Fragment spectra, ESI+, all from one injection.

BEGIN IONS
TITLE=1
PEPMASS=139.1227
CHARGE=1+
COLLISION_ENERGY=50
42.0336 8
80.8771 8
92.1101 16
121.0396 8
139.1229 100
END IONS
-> The ion is C8H15N2+. This scan alone may not settle the call. RT = 993 s

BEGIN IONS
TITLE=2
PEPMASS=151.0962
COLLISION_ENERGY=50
45.0335 100 C2H5O+
82.0137 25
124.9569 24
128.0201 37
END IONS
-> Likely formula C6H14O4 ([M+H]+, ion C6H15O4+). (p = 0.84) The spectrum may be mixed. RT = 994 s.
Ranked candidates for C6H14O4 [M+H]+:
Triethylene glycol, OCCOCCOCCO (26%)
1-[1-(1-hydroxyethoxy)ethoxy]ethanol, CC(O)OC(C)OC(C)O (3%)
other (71%)

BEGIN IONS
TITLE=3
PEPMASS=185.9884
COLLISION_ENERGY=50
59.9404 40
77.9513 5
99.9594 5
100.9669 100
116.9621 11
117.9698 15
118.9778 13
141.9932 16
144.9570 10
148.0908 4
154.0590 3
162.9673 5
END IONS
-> Likely inorganic or metal-containing ion. (p = 0.80) The spectrum may be mixed. RT = 995 s

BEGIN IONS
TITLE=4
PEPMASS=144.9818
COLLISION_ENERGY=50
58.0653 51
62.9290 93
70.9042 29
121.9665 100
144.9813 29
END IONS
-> Likely inorganic or metal-containing ion. (p = 0.65) The spectrum may be mixed. RT = 994 s

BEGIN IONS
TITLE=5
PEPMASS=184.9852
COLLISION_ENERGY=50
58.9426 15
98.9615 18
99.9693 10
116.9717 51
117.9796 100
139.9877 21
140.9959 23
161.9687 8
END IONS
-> Likely inorganic or metal-containing ion. (p = 0.80). RT = 997 s

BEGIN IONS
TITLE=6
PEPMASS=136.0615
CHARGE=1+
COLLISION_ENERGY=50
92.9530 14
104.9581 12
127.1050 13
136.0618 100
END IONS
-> Best ion formula, uncertain: C5H6N5+. Possibly formed in the source. RT = 993 s

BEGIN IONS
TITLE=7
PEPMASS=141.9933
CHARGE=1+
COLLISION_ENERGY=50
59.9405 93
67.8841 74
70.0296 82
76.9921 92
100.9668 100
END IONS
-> Likely inorganic or metal-containing ion. (p = 0.65) The spectrum may be mixed. RT = 998 s

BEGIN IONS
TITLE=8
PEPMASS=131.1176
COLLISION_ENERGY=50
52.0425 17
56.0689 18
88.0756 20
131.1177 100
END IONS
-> Likely formula C6H14N2O ([M+H]+, ion C6H15N2O+). The spectrum may be mixed. RT = 995 s

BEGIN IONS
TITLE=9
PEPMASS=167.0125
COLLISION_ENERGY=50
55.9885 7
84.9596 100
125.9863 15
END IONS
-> Probably not a sample metabolite as such: calcium adduct ion, CaC5H7N2O2+. This scan alone may not settle the call. (p = 0.74). RT = 997 s

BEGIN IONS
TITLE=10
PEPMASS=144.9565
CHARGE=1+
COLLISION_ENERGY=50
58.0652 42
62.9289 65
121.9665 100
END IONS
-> Likely inorganic or metal-containing ion. (p = 0.80). RT = 995 s

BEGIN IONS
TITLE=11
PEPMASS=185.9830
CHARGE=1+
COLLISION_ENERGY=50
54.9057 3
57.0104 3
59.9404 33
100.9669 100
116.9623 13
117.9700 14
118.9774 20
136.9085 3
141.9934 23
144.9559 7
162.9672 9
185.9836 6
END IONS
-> Likely inorganic or metal-containing ion. (p = 0.80). RT = 997 s

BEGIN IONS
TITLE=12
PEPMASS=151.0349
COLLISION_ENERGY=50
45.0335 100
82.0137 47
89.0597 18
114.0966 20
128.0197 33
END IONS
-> No confident formula. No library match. RT = 996 s

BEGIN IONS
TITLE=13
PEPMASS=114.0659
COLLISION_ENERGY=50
43.0179 20 C2H3O+ (loss of C2H5N3)
44.0494 86 C2H6N+ (loss of C2H2N2O)
70.0736 22
72.0807 55
114.0665 100 C4H8N3O+ precursor
END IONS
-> Likely formula C4H7N3O ([M+H]+, ion C4H8N3O+). (p = 0.74) The spectrum may be mixed. RT = 993 s

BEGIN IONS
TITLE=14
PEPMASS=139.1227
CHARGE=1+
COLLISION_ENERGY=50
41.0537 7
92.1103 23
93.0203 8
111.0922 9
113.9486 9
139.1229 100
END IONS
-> The ion is C8H15N2+. This scan alone may not settle the call. RT = 998 s

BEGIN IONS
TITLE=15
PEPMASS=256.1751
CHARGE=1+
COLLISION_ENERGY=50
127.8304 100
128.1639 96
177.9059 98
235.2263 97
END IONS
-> The ion is C10H26NO6+. Another ion of the same compound would help confirm this. Some main peaks are unassigned, so the spectrum may be mixed. RT = 997 s

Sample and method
Acquired on: Thermo Orbitrap Exploris 240
Run type: blank
Project: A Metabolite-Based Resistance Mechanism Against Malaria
